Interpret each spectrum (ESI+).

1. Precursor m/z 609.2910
picco 267.1743: 100 [C19H23O+] | picco 285.1848: 91 [C19H25O2+] | picco 85.0289: 78 [C4H5O2+] | picco 145.0495: 50 [C6H9O4+] | picco 149.0961: 36 [C10H13O+] | picco 127.0391: 29 [C6H7O3+] | picco 97.0288: 25 [C5H5O2+] | picco 173.0962: 14 [C12H13O+] | picco 249.1640: 12 [C19H21+] | picco 109.0285: 9 [C6H5O2+] | picco 207.0657: 8 [C11H11O4+] | picco 209.1324: 8 [C16H17+] | picco 239.1794: 7 [C18H23+] | picco 69.0341: 6 [C4H5O+] | picco 91.0395: 6 [C3H7O3+] | picco 131.0857: 6 [C10H11+] | picco 163.0599: 5 [C6H11O5+] | picco 227.1434: 5 [C16H19O+] | picco 97.0652: 5 [C6H9O+] | picco 177.0546: 5 [C10H9O3+] | picco 161.0958: 5 [C11H13O+] | picco 257.1903: 5 [C18H25O+] | picco 99.0446: 5 [C5H7O2+] | picco 355.1159: 4 | picco 147.0804: 4 [C10H11O+]
Which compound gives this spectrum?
Likely formula C31H44O12 ([M+H]+, ion C31H45O12+). Estimated probability 0.76. Retention 4.9 min.

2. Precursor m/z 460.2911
picco 217.1587: 100 [C15H21O+] | picco 235.1691: 95 [C15H23O2+] | picco 199.1481: 42 [C15H19+] | picco 253.1802: 29 [C15H25O3+] | picco 159.1167: 24 [C12H15+] | picco 119.0859: 24 [C9H11+] | picco 460.2903: 16 [C23H42NO8+ (precursor)] | picco 161.1328: 15 [C12H17+] | picco 263.1639: 12 | picco 149.0964: 12 [C10H13O+] | picco 157.1022: 12 [C12H13+] | picco 145.1018: 11 [C11H13+] | picco 131.0855: 8 [C10H11+] | picco 123.0806: 8 [C8H11O+] | picco 165.0920: 8 [C10H13O2+] | picco 107.0862: 7 [C8H11+] | picco 189.1639: 7 [C14H21+] | picco 133.1015: 7 [C10H13+] | picco 125.0967: 7 [C8H13O+] | picco 161.0972: 7 [C11H13O+] | picco 143.0860: 6 [C11H11+] | picco 441.2441: 6 | picco 105.0704: 6 [C8H9+] | picco 147.1177: 6 [C11H15+] | picco 93.0703: 5 [C7H9+]
Identity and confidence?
Likely formula C23H38O8 ([M+NH4]+, ion C23H42NO8+). Estimated probability 0.84. Retention 5.0 min.

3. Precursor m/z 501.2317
picco 501.2300: 100 [C22H38NaO11+ (precursor)] | picco 177.0546: 23 [C10H9O3+] | picco 163.0390: 20 [C9H7O3+] | picco 335.0952: 9 [C11H20NaO10+ loss of C11H18O] | picco 164.0422: 7 | picco 147.0438: 4 [C9H7O2+] | picco 165.0440: 4 | picco 321.0952: 3 | picco 145.0283: 2 [C9H5O2+] | picco 217.1584: 1 [C15H21O+] | picco 199.1482: 1 [C15H19+] | picco 319.0819: 1 | picco 85.0289: 1 [C4H5O2+] | picco 455.1939: 1 | picco 320.0828: 1 | picco 127.0391: 1 [C6H7O3+] | picco 131.0857: 1 [C10H11+]
Annotation?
Best ion formula, uncertain: C22H38NaO11+. This scan alone may not settle the call. Estimated probability 0.76. Retention 5.0 min.

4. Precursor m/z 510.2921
picco 253.1432: 100 [C14H21O4+] | picco 235.1327: 78 [C14H19O3+] | picco 217.1226: 47 [C14H17O2+] | picco 211.1330: 36 [C12H19O3+] | picco 127.0391: 27 [C6H7O3+] | picco 193.1223: 22 [C12H17O2+] | picco 397.1845: 19 [C20H29O8+ loss of C3H15NO3] | picco 143.0703: 18 [C7H11O3+] | picco 271.1534: 17 [C14H23O5+] | picco 229.1430: 17 [C12H21O4+] | picco 95.0861: 14 [C7H11+] | picco 379.1757: 12 [C20H27O7+ loss of C3H17NO4] | picco 207.1381: 12 [C13H19O2+] | picco 121.0654: 9 [C8H9O+] | picco 147.1172: 9 [C11H15+] | picco 109.0289: 9 [C6H5O2+] | picco 189.1262: 8 | picco 415.1967: 8 [C20H31O9+ loss of C3H13NO2] | picco 289.1653: 8 [C14H25O6+] | picco 199.1117: 7 [C14H15O+] | picco 139.0753: 7 [C8H11O2+] | picco 169.1224: 6 [C10H17O2+] | picco 206.0438: 5 | picco 157.0861: 5 [C8H13O3+] | picco 175.1123: 5 [C12H15O+] | picco 486.9408: 5 | picco 81.0347: 4 | picco 159.0647: 4 [C7H11O4+]
Best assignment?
Best ion formula, uncertain: C23H44NO11+. This scan alone may not settle the call. Estimated probability 0.67. Retention 5.1 min.

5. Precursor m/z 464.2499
picco 135.1169: 100 [C10H15+] | picco 93.0704: 63 [C7H9+] | picco 133.0496: 59 [C5H9O4+] | picco 115.0392: 58 [C5H7O3+] | picco 97.0288: 31 [C5H5O2+] | picco 107.0858: 28 [C8H11+] | picco 85.0290: 26 [C4H5O2+] | picco 73.0290: 20 [C3H5O2+] | picco 145.0496: 18 [C6H9O4+] | picco 87.0446: 16 [C4H7O2+] | picco 127.0391: 13 [C6H7O3+] | picco 69.0341: 12 [C4H5O+] | picco 150.0761: 11 [C5H12NO4+] | picco 153.1273: 11 [C10H17O+] | picco 95.0859: 8 [C7H11+] | picco 79.0549: 7 [C6H7+] | picco 133.1013: 7 [C10H13+] | picco 267.1595: 6 [C15H23O4+ loss of C6H15NO6] | picco 241.0706: 6 [C11H13O6+] | picco 163.0599: 5 [C6H11O5+] | picco 249.1479: 5 [C15H21O3+] | picco 295.1019: 5 [C11H19O9+ loss of C10H19NO] | picco 165.1275: 5 [C11H17O+] | picco 109.1016: 5 [C8H13+] | picco 279.1595: 4 | picco 259.0805: 4 [C11H15O7+]
Identity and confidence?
[M+NH4]+ of C21H34O10; a weak lead is CC1(C)C2C=C(COC3OC(COC4OCC(O)(CO)C4O)C(O)C(O)C3O)CC1C2 or something close to it. Class: Prenol lipids. Estimated probability 0.51. Retention 5.1 min.
Structure candidates for C21H34O10 [M+NH4]+, most likely first: 7% CC1(C)C2CC=C(COC3OC(COC4OCC(O)(CO)C4O)C(O)C(O)C3O)C1C2 | 6% CC1(C)C2CC=C(COC3OC(COC4OC(CO)C(O)C4O)C(O)C(O)C3O)C1C2 | 6% CC1(C)C2C=C(COC3OC(COC4OCC(O)(CO)C4O)C(O)C(O)C3O)CC1C2 | 5% CC1(C)C2CC=C(COC3OC(COC4OCC(O)C(O)C4O)C(O)C(O)C3O)C1C2 | 76% not listed

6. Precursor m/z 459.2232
picco 211.1693: 100 [C13H23O2+] | picco 99.0808: 99 [C6H11O+] | picco 193.1586: 42 [C13H21O+] | picco 155.1067: 34 [C9H15O2+] | picco 127.0391: 32 [C6H7O3+] | picco 135.1169: 30 [C10H15+] | picco 85.0289: 22 [C4H5O2+] | picco 109.1014: 16 [C8H13+] | picco 159.0287: 15 [C6H7O5+] | picco 145.0500: 14 [C6H9O4+] | picco 165.0913: 11 [C10H13O2+] | picco 109.0288: 11 [C6H5O2+] | picco 121.1013: 10 [C9H13+] | picco 95.0859: 10 [C7H11+] | picco 175.1484: 10 [C13H19+] | picco 137.0963: 9 [C9H13O+] | picco 105.0184: 9 [C3H5O4+] | picco 85.0653: 8 [C5H9O+] | picco 107.0858: 8 [C8H11+] | picco 93.0703: 7 [C7H9+] | picco 231.0498: 7 [C9H11O7+] | picco 123.1169: 7 [C9H15+] | picco 125.0963: 7 [C8H13O+] | picco 99.0444: 6 [C5H7O2+] | picco 97.0288: 6 [C5H5O2+] | picco 297.2211: 6 | picco 119.0858: 5 [C9H11+] | picco 133.1013: 5 [C10H13+]
What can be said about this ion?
Likely formula C22H34O10 ([M+H]+, ion C22H35O10+). Estimated probability 0.84. Retention 5.2 min.

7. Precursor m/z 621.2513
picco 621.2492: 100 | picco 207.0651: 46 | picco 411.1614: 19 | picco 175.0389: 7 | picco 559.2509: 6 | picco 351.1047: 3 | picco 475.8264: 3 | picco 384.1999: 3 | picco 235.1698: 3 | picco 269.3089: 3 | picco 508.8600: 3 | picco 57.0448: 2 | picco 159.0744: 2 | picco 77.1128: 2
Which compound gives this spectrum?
Low-mass fragments fit 57.0448 C2H5N2+. Tentative formulas, best first: C26H41N2O15+ (score 0.09, explains 80%). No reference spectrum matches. Retention 5.2 min.

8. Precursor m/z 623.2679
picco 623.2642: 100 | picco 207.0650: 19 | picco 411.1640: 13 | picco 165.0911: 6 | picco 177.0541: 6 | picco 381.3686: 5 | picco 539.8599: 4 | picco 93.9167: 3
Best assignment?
Tentative formulas, best first: C29H44NaO13+ (score 0.22, explains 68%); C31H43O13+ (score 0.21, explains 68%). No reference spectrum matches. Retention 5.2 min.

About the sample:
Organism or sample type: Dischidia
Instrument: Orbitrap Fusion
Study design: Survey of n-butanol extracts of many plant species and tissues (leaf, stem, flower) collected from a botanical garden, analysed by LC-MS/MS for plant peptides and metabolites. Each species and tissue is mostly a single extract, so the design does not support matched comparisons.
Setting: botanical garden, adult live plants
Material: leaf
Dataset: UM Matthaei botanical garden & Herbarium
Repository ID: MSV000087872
